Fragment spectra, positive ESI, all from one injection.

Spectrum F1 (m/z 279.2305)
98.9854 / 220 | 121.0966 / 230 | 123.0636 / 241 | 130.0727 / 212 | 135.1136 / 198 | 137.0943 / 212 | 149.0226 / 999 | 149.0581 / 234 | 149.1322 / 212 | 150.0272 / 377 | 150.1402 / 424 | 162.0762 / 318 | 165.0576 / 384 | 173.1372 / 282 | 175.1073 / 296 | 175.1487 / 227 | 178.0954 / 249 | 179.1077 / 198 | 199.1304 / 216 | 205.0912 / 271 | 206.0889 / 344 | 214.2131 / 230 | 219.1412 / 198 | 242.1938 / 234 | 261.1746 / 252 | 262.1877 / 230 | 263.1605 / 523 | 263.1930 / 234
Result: Best ion formula, uncertain: C18H31O2+. This scan alone may not settle the call. Some main peaks are unassigned, so the spectrum may be mixed. RT = 315 s

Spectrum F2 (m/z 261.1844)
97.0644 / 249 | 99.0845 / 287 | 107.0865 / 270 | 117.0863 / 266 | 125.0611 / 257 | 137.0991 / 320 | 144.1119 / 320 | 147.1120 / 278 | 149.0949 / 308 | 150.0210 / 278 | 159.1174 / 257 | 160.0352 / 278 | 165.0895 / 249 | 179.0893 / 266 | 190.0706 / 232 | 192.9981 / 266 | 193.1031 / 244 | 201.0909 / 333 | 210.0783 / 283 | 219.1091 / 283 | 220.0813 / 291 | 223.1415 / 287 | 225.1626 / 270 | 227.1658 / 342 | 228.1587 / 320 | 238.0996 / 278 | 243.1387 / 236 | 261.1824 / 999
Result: Best ion formula, uncertain: C15H26NaO2+. Another ion of the same compound would help confirm this. Some main peaks are unassigned, so the spectrum may be mixed. RT = 311 s

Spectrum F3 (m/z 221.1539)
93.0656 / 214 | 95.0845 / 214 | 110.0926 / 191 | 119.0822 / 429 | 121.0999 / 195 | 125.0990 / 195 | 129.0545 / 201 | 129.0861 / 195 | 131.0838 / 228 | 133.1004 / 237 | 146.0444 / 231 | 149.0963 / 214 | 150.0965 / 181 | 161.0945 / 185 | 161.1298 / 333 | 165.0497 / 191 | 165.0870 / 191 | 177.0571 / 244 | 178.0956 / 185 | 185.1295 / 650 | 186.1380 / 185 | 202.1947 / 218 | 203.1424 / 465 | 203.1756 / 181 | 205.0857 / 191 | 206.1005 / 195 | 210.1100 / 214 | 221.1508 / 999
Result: Precursor loses H2O to 203.1424. Small ions: 133.1004 C10H13+. RT = 311 s

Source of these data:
Listed for the study as a whole: Homo sapiens, environmental samples
Instrument: maXis
Preparation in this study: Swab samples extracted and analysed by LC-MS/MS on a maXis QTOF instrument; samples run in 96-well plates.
Material: house wall surface
Project: Amazon skin and environmental samples
Tags: Amazon, skin, environment
